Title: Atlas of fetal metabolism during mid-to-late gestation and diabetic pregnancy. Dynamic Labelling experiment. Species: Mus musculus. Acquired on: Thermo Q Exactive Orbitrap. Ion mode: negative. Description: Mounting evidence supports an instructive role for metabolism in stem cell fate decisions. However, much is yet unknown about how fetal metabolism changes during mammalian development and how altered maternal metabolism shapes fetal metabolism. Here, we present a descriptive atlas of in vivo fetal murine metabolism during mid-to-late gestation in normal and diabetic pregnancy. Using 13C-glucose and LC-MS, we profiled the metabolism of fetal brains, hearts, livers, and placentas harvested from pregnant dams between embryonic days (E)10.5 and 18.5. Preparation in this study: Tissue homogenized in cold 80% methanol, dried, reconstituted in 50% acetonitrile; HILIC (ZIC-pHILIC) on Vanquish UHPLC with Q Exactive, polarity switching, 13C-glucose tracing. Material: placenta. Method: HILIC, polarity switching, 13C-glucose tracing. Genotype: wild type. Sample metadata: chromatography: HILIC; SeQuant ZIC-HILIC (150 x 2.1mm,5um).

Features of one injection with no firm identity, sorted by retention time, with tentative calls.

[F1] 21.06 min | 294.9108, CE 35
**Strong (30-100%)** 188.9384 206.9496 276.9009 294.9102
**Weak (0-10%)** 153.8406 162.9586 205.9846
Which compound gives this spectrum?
Likely inorganic or metal-containing ion.

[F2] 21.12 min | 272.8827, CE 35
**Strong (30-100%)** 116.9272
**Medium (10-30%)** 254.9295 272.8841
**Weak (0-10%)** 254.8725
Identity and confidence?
Likely inorganic or metal-containing ion.

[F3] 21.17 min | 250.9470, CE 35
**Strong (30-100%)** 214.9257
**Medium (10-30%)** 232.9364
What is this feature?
Likely inorganic or metal-containing ion.

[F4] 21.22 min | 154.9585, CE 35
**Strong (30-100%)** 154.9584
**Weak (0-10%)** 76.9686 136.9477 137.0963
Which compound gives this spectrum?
Likely inorganic or metal-containing ion.

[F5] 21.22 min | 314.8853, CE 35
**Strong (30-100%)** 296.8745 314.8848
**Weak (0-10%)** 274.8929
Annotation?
Likely inorganic or metal-containing ion.

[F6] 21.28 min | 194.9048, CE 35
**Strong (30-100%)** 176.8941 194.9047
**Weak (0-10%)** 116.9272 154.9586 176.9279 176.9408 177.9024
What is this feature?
Likely inorganic or metal-containing ion.

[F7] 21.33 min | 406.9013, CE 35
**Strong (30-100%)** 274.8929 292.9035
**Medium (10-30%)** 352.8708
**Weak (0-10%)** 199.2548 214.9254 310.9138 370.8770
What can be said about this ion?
Likely inorganic or metal-containing ion.

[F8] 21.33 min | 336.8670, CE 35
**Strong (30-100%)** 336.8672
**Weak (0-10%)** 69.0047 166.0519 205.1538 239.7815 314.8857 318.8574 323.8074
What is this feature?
Likely inorganic or metal-containing ion. This scan alone may not settle the call.

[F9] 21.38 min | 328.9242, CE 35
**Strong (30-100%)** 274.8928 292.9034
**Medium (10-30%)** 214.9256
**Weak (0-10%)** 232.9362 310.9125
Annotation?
Likely inorganic or metal-containing ion.

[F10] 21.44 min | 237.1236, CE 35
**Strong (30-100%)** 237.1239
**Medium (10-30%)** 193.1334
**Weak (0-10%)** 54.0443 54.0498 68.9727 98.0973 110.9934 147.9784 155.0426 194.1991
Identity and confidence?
Ion formula C12H17N2O3-; adduct and structure open. This scan alone may not settle the call.

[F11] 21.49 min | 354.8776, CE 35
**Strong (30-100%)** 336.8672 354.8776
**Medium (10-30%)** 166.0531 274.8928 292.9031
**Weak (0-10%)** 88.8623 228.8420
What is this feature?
Likely inorganic or metal-containing ion.

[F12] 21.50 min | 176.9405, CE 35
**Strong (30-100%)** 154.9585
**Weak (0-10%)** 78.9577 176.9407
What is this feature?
Likely inorganic or metal-containing ion.

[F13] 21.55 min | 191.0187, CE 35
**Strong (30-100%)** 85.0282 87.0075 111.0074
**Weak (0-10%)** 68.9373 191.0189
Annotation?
Ion formula C6H7O7-; adduct and structure open. This scan alone may not settle the call.

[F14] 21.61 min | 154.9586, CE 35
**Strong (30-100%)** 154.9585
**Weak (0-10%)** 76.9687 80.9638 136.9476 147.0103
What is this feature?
Likely inorganic or metal-containing ion. This scan alone may not settle the call.

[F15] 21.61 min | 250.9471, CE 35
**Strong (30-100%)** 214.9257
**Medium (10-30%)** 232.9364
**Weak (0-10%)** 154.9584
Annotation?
Likely inorganic or metal-containing ion.
